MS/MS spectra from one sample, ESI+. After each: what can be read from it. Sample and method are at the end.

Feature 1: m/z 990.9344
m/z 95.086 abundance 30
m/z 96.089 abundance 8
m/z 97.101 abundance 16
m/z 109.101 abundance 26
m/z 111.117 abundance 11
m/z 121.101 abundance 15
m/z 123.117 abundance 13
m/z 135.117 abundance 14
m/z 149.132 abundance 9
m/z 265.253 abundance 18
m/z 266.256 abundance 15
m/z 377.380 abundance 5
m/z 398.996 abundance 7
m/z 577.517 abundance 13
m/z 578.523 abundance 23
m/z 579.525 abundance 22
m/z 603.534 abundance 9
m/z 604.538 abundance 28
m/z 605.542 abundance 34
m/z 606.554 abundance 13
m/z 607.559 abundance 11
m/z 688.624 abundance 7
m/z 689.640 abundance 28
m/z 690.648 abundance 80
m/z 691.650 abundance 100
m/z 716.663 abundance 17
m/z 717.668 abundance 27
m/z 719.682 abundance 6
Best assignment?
Small ions: 149.132 C11H17+, 135.117 C10H15+, 123.117 C9H15+, 121.101 C9H13+, 111.117 C8H15+, 109.101 C8H13+, 97.101 C7H13+, 95.086 C7H11+. No confident formula. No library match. Retention 4398 s.

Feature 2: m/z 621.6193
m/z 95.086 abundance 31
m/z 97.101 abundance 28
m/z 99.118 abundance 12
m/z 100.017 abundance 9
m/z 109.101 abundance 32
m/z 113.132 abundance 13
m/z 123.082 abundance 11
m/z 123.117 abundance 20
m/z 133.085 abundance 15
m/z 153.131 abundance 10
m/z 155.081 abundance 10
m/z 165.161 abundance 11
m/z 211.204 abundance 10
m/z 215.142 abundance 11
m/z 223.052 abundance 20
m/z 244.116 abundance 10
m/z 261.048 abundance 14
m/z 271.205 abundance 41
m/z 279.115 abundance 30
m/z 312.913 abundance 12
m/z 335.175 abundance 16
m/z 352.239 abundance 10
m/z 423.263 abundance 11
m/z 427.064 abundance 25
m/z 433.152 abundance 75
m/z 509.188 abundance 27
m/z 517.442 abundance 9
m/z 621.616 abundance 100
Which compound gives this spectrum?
Small ions: 123.117 C9H15+, 109.101 C8H13+, 97.101 C7H13+, 95.086 C7H11+. No confident formula. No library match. Retention 4428 s.

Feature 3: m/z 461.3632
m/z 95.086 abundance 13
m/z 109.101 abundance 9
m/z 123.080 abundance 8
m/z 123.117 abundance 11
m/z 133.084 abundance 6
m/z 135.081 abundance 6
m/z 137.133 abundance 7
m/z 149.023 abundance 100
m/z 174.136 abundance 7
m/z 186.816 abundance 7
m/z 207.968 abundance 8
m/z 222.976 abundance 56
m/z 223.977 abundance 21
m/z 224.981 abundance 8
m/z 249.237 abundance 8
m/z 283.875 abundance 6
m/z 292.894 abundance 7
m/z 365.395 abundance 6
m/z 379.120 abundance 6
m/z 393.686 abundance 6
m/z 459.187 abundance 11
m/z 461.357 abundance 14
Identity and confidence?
Ion formula probably C29H49O4+. This scan alone may not settle the call. Retention 4403 s.
Chance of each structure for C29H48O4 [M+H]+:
  1-O-decyl 2-O-undecyl benzene-1,2-dicarboxylate, CCCCCCCCCCCOC(=O)c1ccccc1C(=O)OCCCCCCCCCC, p=0.11
  none of these, p=0.89
Peak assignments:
  95.086: C7H11+
  109.101: C8H13+
  123.080: C8H11O+
  123.117: C9H15+
  135.081: C9H11O+
  137.133: C10H17+
  149.023: C8H5O3+

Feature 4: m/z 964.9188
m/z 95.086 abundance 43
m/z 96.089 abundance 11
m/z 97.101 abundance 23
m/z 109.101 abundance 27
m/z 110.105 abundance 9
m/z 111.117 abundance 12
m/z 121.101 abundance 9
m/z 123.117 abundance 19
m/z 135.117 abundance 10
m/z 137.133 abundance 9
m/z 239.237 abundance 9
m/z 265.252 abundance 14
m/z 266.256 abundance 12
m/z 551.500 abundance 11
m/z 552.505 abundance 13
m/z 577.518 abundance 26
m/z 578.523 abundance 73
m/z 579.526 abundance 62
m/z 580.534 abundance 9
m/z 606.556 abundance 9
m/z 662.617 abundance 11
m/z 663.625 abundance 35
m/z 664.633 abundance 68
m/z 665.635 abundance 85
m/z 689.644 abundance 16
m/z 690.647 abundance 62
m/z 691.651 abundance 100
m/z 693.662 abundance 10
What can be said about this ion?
Small ions: 137.133 C10H17+, 135.117 C10H15+, 123.117 C9H15+, 121.101 C9H13+, 111.117 C8H15+, 109.101 C8H13+, 97.101 C7H13+, 95.086 C7H11+. No confident formula. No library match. Retention 4399 s.

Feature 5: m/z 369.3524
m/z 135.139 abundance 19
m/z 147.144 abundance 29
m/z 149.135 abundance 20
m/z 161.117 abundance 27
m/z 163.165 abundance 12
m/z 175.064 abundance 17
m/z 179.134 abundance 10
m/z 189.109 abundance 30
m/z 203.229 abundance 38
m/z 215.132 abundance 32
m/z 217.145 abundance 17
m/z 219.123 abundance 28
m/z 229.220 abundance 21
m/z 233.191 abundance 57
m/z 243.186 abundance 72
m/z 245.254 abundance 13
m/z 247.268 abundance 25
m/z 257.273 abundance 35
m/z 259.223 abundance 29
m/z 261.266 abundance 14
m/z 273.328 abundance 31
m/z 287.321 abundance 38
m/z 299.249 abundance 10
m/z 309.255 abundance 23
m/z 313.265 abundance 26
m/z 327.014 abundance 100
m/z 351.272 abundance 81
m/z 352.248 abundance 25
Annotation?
The ion is C27H45+. This scan alone may not settle the call. Some main peaks are unassigned, so the spectrum may be mixed. Retention 4432 s.

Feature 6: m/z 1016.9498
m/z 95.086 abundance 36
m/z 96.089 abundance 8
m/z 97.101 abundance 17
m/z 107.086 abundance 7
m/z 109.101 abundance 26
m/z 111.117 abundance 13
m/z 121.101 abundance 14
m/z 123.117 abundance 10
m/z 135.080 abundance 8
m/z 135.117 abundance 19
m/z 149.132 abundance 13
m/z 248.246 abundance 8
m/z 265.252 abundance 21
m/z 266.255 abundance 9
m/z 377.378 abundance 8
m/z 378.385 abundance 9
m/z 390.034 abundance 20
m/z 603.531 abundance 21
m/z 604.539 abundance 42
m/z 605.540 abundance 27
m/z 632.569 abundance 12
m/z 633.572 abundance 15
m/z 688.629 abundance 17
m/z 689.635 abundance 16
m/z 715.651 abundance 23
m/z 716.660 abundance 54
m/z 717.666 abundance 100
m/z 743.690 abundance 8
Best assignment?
Ion formula probably C65H124NO6+. What was isolated is the M+2 isotope of that ion. Retention 4400 s.

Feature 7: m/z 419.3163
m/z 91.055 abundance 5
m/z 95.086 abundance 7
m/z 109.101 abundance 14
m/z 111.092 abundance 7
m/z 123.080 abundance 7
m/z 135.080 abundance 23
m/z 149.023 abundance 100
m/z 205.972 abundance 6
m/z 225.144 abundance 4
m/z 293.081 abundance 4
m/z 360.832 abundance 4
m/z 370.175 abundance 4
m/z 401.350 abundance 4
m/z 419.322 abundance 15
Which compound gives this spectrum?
C26H43O4+; most likely C26H42O4 as [M+H]+. No structure assigned. Class: Benzene and substituted derivatives. Retention 4401 s.
Peak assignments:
  91.055: C7H7+
  95.086: C7H11+
  109.101: C8H13+
  123.080: C8H11O+
  135.080: C9H11O+
  149.023: C8H5O3+

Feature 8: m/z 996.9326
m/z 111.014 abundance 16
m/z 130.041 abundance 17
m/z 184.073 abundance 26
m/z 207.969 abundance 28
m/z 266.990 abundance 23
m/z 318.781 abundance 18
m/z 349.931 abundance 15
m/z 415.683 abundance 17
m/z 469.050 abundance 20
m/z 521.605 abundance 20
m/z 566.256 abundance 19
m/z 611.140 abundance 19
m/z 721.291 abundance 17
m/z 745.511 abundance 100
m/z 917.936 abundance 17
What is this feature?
Ion formula probably C65H122NO5+. Some main peaks are unassigned, so the spectrum may be mixed. Retention 4410 s.

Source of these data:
Source: Homo sapiens
Instrument: LTQ Orbitrap Velos
Preparation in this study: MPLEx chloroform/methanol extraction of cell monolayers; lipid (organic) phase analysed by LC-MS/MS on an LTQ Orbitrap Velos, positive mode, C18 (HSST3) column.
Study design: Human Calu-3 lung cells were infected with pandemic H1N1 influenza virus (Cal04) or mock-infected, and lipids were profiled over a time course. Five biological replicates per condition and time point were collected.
Sample: method: lipidomics LC-MS/MS, positive mode, C18 column, LTQ Orbitrap Velos; time: 0 h; treatment: mock infection; strain: Calu-3; material: cultured lung cells, lipid extract; extract: MPLEx chloroform/methanol, organic phase (lipids)
Dataset: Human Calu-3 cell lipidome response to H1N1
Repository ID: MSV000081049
